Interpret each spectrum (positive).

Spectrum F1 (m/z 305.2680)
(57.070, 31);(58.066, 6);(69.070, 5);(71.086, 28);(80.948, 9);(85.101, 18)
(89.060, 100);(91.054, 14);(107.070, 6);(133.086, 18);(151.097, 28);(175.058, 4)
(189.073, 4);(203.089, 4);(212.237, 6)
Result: Tentatively 2-[2-(2-undecoxyethoxy)ethoxy]ethanol, CCCCCCCCCCCOCCOCCOCCO or a related isomer (C17H36O4, [M+H]+). (p = 0.69). RT 4.7 min.
Chance of each structure for C17H36O4 [M+H]+: 2-[2-(2-undecoxyethoxy)ethoxy]ethanol, CCCCCCCCCCCOCCOCCOCCO, p=0.69; 2-[2-[2-(2-methyldecoxy)ethoxy]ethoxy]ethanol, CCCCCCCCC(C)COCCOCCOCCO, p=0.04; other, p=0.27
Peaks: m/z 57.070 C4H9+; m/z 69.070 C5H9+; m/z 71.086 C5H11+; m/z 85.101 C6H13+; m/z 91.054 C7H7+; m/z 107.070 C4H11O3+; m/z 151.097 C6H15O4+

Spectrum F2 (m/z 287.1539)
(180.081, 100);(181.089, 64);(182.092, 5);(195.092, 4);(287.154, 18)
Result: Ion C20H19N2+, likely [M+H]+ of C20H18N2; structure open. (p = 0.72). RT 4.7 min.
Peaks: m/z 180.081 C13H10N+; m/z 181.089 C13H11N+•; m/z 287.154 C20H19N2+ precursor

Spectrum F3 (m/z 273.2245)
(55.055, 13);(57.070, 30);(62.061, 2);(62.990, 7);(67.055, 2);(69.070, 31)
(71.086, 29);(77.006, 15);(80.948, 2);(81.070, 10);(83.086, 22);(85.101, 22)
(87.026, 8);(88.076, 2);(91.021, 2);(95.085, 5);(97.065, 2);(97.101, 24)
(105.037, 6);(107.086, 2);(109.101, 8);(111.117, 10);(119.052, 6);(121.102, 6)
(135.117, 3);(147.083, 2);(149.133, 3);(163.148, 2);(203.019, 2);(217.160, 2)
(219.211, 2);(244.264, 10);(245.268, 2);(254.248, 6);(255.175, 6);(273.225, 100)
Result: Low-mass fragments fit 111.117 C8H15+, 97.101 C7H13+, 85.101 C6H13+, 83.086 C6H11+, 71.086 C5H11+, 69.070 C5H9+, 67.055 C5H7+, 62.061 C2H8NO+, 57.070 C4H9+, 55.055 C4H7+. Candidate ion formulas, none certain: C16H33OS+ (89% of fragment height). RT 4.7 min.

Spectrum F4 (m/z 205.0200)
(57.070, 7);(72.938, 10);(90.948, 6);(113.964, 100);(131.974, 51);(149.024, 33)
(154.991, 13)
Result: Likely inorganic or metal-containing ion. (p = 0.80). RT 4.7 min.

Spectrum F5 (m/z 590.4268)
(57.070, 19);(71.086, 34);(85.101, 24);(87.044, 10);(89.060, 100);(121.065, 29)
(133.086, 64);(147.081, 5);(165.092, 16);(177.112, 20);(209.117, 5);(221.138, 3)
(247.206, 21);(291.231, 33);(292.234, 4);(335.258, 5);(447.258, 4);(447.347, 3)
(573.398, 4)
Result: Tentatively CCCCCCCCCc1ccc(OCCOCCOCCOCCOCCOCCOCCOCCO)cc1 or a related isomer (C31H56O9, [M+NH4]+). (p = 0.53). RT 4.7 min.
Chance of each structure for C31H56O9 [M+NH4]+: CCCCCCCCCc1ccc(OCCOCCOCCOCCOCCOCCOCCOCCO)cc1, p=0.42; CCCCCCC(C)(C)c1ccc(OCCOCCOCCOCCOCCOCCOCCOCCO)cc1, p=0.07; CCC(C)CCC(CC)c1ccc(OCCOCCOCCOCCOCCOCCOCCOCCO)cc1, p=0.03; other, p=0.48
Peaks: m/z 57.070 C4H9+; m/z 71.086 C5H11+; m/z 85.101 C6H13+; m/z 87.044 C4H7O2+; m/z 121.065 C8H9O+; m/z 147.081 C10H11O+; m/z 165.092 C10H13O2+; m/z 209.117 C12H17O3+; m/z 247.206 C17H27O+; m/z 291.231 C19H31O2+; m/z 573.398 C31H57O9+ loss of NH3

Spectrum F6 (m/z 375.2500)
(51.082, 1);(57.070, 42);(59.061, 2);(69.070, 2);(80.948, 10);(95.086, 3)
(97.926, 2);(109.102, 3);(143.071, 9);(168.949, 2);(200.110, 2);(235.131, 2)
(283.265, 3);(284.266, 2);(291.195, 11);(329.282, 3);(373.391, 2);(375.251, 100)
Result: Tentative composition C21H36NaO4+. This scan alone may not settle the call. (p = 0.71). RT 4.7 min.
Chance of each structure for C21H36O4 [M+Na]+: ethyl 5-tetradecoxyfuran-2-carboxylate, CCCCCCCCCCCCCCOc1ccc(C(=O)OCC)o1, p=0.17; other, p=0.83
Peaks: m/z 57.070 C4H9+; m/z 69.070 C5H9+; m/z 95.086 C7H11+; m/z 109.102 C8H13+; m/z 143.071 C7H11O3+; m/z 235.131 C12H20NaO3+; m/z 283.265 C18H35O2+ loss of C3HNaO2; m/z 375.251 C21H36NaO4+ precursor

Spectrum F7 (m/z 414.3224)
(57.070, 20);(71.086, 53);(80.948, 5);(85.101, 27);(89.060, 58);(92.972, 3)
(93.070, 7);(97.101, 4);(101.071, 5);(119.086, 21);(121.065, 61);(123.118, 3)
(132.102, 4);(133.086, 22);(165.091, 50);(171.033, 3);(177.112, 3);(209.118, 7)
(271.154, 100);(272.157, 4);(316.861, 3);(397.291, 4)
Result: Tentatively nonoxynol 4, CCCCCCCCCc1ccc(OCCOCCOCCOCCO)cc1 or a related isomer (C23H40O5, [M+NH4]+). (p = 0.51). RT 4.8 min.
Chance of each structure for C23H40O5 [M+NH4]+: CCCCCCC(C)(C)c1ccc(OCCOCCOCCOCCO)cc1, p=0.30; nonoxynol 4, CCCCCCCCCc1ccc(OCCOCCOCCOCCO)cc1, p=0.19; other, p=0.51
Peaks: m/z 57.070 C4H9+; m/z 71.086 C5H11+; m/z 85.101 C6H13+; m/z 93.070 C7H9+; m/z 119.086 C9H11+; m/z 121.065 C8H9O+; m/z 165.091 C10H13O2+; m/z 209.118 C12H17O3+; m/z 271.154 C14H23O5+

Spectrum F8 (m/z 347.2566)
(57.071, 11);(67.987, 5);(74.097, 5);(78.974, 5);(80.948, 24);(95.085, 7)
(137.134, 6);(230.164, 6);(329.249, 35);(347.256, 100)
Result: Ion formula C22H35O3+; adduct and structure open. This scan alone may not settle the call. (p = 0.91). RT 4.8 min.
Peaks: m/z 57.071 C4H9+; m/z 95.085 C7H11+; m/z 329.249 C22H33O2+ loss of H2O; m/z 347.256 C22H35O3+ precursor

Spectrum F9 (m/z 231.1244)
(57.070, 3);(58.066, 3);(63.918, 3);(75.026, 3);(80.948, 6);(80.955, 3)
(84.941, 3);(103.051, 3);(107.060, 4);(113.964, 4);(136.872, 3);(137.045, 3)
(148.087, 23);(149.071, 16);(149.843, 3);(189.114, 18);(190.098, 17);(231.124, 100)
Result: Ion formula C12H15N4O+; adduct and structure open. This scan alone may not settle the call. (p = 0.97). RT 4.8 min.
Peaks: m/z 57.070 C4H9+; m/z 58.066 C3H8N+; m/z 107.060 C6H7N2+; m/z 137.045 C5H5N4O+ loss of C7H10; m/z 148.087 C8H10N3+ loss of C4H5NO; m/z 149.071 C8H9N2O+ loss of C4H6N2; m/z 189.114 C10H13N4+ loss of C2H2O; m/z 190.098 C10H12N3O+ loss of C2H3N; m/z 231.124 C12H15N4O+ precursor

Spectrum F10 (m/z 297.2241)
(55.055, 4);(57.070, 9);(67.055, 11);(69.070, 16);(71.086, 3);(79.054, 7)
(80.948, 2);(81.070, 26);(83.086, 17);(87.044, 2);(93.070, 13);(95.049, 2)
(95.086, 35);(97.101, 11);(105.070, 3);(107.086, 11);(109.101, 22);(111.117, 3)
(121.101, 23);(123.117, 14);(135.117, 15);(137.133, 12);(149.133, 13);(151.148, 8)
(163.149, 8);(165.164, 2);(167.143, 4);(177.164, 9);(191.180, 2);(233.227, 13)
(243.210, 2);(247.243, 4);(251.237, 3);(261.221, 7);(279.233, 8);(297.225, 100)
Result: Low-mass fragments fit 165.164 C12H21+, 163.149 C12H19+, 151.148 C11H19+, 149.133 C11H17+, 137.133 C10H17+, 135.117 C10H15+, 123.117 C9H15+, 121.101 C9H13+, 111.117 C8H15+, 109.101 C8H13+, 107.086 C8H11+, 97.101 C7H13+, 95.086 C7H11+, 93.070 C7H9+, 87.044 C4H7O2+, 83.086 C6H11+, 81.070 C6H9+, 79.054 C6H7+, 71.086 C5H11+, 69.070 C5H9+, 67.055 C5H7+, 57.070 C4H9+, 55.055 C4H7+. Candidate ion formulas, none certain: C18H33OS+ (96% of fragment height). RT 4.8 min.

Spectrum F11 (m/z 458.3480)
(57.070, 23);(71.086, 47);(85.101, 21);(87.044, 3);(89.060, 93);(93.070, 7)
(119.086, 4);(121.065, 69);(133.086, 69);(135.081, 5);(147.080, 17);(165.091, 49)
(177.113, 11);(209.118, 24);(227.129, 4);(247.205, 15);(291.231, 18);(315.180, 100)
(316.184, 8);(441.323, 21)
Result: Tentatively CCCCCCCCCc1ccc(OCCOCCOCCOCCOCCO)cc1 or a related isomer (C25H44O6, [M+NH4]+). (p = 0.51). RT 4.8 min.
Chance of each structure for C25H44O6 [M+NH4]+: CCCCCCC(C)(C)c1ccc(OCCOCCOCCOCCOCCO)cc1, p=0.28; CCCCCCCCCc1ccc(OCCOCCOCCOCCOCCO)cc1, p=0.14; other, p=0.58
Peaks: m/z 57.070 C4H9+; m/z 71.086 C5H11+; m/z 85.101 C6H13+; m/z 93.070 C7H9+; m/z 119.086 C9H11+; m/z 121.065 C8H9O+; m/z 135.081 C9H11O+; m/z 147.080 C10H11O+; m/z 165.091 C10H13O2+; m/z 209.118 C12H17O3+; m/z 247.205 C17H27O+; m/z 315.180 C16H27O6+; m/z 441.323 C25H45O6+ loss of NH3

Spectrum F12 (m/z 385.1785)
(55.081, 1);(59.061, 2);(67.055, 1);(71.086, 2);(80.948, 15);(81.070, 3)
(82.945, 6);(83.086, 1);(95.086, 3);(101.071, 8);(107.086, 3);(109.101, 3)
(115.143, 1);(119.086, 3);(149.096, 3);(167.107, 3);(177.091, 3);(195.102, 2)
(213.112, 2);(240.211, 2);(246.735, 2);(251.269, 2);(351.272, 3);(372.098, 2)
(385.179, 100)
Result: Low-mass fragments fit 119.086 C9H11+, 109.101 C8H13+, 107.086 C8H11+, 101.071 C4H9N2O+, 95.086 C7H11+, 83.086 C6H11+, 81.070 C6H9+, 71.086 C5H11+, 67.055 C5H7+, 59.061 C2H7N2+. RT 4.8 min.

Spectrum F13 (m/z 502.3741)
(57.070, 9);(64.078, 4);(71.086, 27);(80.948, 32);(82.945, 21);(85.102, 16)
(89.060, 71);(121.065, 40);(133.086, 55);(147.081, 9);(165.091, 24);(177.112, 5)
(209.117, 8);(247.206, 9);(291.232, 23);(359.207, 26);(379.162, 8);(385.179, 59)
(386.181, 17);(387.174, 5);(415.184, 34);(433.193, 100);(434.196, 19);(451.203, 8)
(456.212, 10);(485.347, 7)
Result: Ion C27H52NO7+, likely [M+NH4]+ of C27H48O7; structure open. Much of the strong signal is not assigned to this ion. RT 4.8 min.

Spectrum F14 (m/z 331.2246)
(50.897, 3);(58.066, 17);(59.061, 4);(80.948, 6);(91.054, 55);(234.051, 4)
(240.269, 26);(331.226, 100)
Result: Tentative composition C21H31O3+. This scan alone may not settle the call. (p = 0.77). RT 4.8 min.
Peaks: m/z 91.054 C7H7+; m/z 331.226 C21H31O3+ precursor

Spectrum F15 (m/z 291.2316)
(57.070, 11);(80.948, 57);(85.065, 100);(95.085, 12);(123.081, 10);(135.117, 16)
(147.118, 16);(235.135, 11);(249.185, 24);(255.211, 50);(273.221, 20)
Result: Tentatively androst-5-en-3beta,17beta-diol, CC12CCC(O)CC1=CCC1C2CCC2(C)C(O)CCC12 (C19H30O2, [M+H]+). Class: Steroids and steroid derivatives. (p = 0.69). RT 4.8 min.
Chance of each structure for C19H30O2 [M+H]+: androst-5-en-3beta,17beta-diol, CC12CCC(O)CC1=CCC1C2CCC2(C)C(O)CCC12, p=0.69; CC12CCC(O)CC1CCC1C2CCC23CC2(O)CCC13, p=0.07; CC1C=C2CC(O)CCC2C2CCC3(C)C(O)CCC3C12, p=0.04; other, p=0.20
Peaks: m/z 57.070 C4H9+; m/z 85.065 C5H9O+; m/z 95.085 C7H11+; m/z 123.081 C8H11O+; m/z 135.117 C10H15+; m/z 147.118 C11H15+; m/z 249.185 C16H25O2+ loss of C3H6; m/z 255.211 C19H27+ loss of 2 H2O; m/z 273.221 C19H29O+ loss of H2O

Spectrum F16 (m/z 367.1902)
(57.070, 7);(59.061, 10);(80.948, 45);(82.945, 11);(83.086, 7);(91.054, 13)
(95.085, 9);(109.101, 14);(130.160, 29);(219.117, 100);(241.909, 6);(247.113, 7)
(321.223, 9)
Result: Tentative composition C23H27O4+. (p = 0.79). RT 4.8 min.
Chance of each structure: Citreoviridin, COc1cc(=O)oc(C=CC=CC=CC(C)=CC2(C)OC(C)C(C)(O)C2O)c1C as [M+H-2H2O]+, p=0.30; CCOC(=O)C(C)C1(C(C)C(=O)OCC)c2ccccc2-c2ccccc21 as [M+H]+, p=0.08; ethyl 9-(1-ethoxy-1-oxopentan-2-yl)fluorene-9-carboxylate, CCCC(C(=O)OCC)C1(C(=O)OCC)c2ccccc2-c2ccccc21 as [M+H]+, p=0.06; CCOC(=O)C(C(C)C)C1(C(=O)OCC)c2ccccc2-c2ccccc21 as [M+H]+, p=0.06; other, p=0.50
Peaks: m/z 57.070 C4H9+; m/z 83.086 C6H11+; m/z 91.054 C7H7+; m/z 95.085 C7H11+; m/z 109.101 C8H13+; m/z 219.117 C17H15+; m/z 247.113 C18H15O+

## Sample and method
Source given for the study: environmental samples
Instrument: Q Exactive
Preparation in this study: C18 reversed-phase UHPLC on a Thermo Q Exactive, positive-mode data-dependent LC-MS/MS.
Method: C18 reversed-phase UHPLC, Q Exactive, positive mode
Project: EMP 500 Metabolomics
Repository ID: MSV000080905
